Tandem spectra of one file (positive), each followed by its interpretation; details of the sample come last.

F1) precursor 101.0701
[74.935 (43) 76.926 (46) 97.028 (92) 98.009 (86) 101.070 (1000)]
Ion formula probably C4H9N2O+. This scan alone may not settle the call. tR 9.6 min.

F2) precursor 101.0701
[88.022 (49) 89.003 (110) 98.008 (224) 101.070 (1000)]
Ion formula probably C4H9N2O+. This scan alone may not settle the call. tR 9.6 min.

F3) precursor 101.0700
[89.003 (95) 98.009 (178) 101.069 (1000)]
Ion formula probably C4H9N2O+. This scan alone may not settle the call. tR 9.7 min.

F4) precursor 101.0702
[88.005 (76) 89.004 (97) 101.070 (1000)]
Ion formula probably C4H9N2O+. This scan alone may not settle the call. tR 9.7 min.

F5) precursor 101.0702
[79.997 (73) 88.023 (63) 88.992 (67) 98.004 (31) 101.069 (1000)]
Composition C4H9N2O+; not identified further. This scan alone may not settle the call. tR 9.7 min.

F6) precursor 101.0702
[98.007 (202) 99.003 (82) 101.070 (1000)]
Composition C4H9N2O+; not identified further. This scan alone may not settle the call. tR 9.8 min.

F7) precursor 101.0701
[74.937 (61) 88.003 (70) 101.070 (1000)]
Ion formula probably C4H9N2O+. This scan alone may not settle the call. tR 9.8 min.

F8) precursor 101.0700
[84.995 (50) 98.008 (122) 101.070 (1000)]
Composition C4H9N2O+; not identified further. This scan alone may not settle the call. tR 9.8 min.

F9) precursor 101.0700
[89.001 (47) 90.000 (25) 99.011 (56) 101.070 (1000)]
Ion formula probably C4H9N2O+. tR 9.9 min.

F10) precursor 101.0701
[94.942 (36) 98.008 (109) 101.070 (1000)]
Ion formula probably C4H9N2O+. tR 9.9 min.

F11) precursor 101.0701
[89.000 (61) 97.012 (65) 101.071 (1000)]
Ion formula probably C4H9N2O+. tR 9.9 min.

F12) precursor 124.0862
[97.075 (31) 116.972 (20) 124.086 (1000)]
Ion formula probably C6H10N3+. This scan alone may not settle the call. tR 9.9 min.
Chance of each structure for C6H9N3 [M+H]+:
  21% 2-amino-4,6-dimethylpyrimidine, Cc1cc(C)nc(N)n1
  4% 4,4-dimethyl-1,2,5-triazepine, CC1(C)C=NN=CC=N1
  3% 3a,4,7,7a-tetrahydro-3H-pyrazolo[3,4-c]pyridine, C1=NCC2N=NCC2C1
  72% not listed
Peaks:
  124.086 precursor
  97.075 C5H9N2+ (loss of HCN)

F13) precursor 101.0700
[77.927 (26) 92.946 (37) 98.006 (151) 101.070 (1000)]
Ion formula probably C4H9N2O+. This scan alone may not settle the call. tR 10.0 min.

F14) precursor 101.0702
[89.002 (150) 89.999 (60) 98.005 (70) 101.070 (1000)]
Ion formula probably C4H9N2O+. This scan alone may not settle the call. tR 10.0 min.

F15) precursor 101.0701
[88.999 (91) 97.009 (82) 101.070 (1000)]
Ion formula probably C4H9N2O+. tR 10.1 min.

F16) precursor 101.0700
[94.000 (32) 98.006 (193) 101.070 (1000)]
Ion formula probably C4H9N2O+. This scan alone may not settle the call. tR 10.1 min.

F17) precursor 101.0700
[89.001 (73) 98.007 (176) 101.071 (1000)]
Ion formula probably C4H9N2O+. This scan alone may not settle the call. tR 10.1 min.

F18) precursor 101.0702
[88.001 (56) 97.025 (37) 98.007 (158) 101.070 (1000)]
Ion formula probably C4H9N2O+. This scan alone may not settle the call. tR 10.1 min.

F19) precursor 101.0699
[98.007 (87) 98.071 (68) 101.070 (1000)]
Ion formula probably C4H9N2O+. This scan alone may not settle the call. tR 10.2 min.

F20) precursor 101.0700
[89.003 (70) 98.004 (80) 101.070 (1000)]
Ion formula probably C4H9N2O+. This scan alone may not settle the call. tR 10.2 min.

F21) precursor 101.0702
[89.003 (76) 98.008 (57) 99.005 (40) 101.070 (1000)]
Ion formula probably C4H9N2O+. This scan alone may not settle the call. tR 10.4 min.

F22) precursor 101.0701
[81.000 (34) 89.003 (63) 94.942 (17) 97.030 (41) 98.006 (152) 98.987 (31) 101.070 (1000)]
Ion formula probably C4H9N2O+. This scan alone may not settle the call. tR 10.4 min.

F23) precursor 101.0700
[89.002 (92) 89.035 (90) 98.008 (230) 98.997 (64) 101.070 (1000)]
Ion formula probably C4H9N2O+. This scan alone may not settle the call. tR 10.5 min.

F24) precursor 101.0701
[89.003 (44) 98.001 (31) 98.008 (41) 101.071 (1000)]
Ion formula probably C4H9N2O+. This scan alone may not settle the call. tR 10.6 min.

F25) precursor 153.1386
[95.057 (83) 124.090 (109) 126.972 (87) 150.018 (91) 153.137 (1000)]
Ion formula probably C9H17N2+. tR 10.6 min.

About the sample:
Organism: Mus musculus
Acquired on: maXis
Study design: Untargeted metabolomics of mouse tissues (feces, cecum, small and fetal intestine, placenta, brain) in a murine model of autism. Dams were given Streptococcus or saline, and PIC or saline control treatments, and offspring and maternal samples were profiled.
Study: CalTech murine model autism study
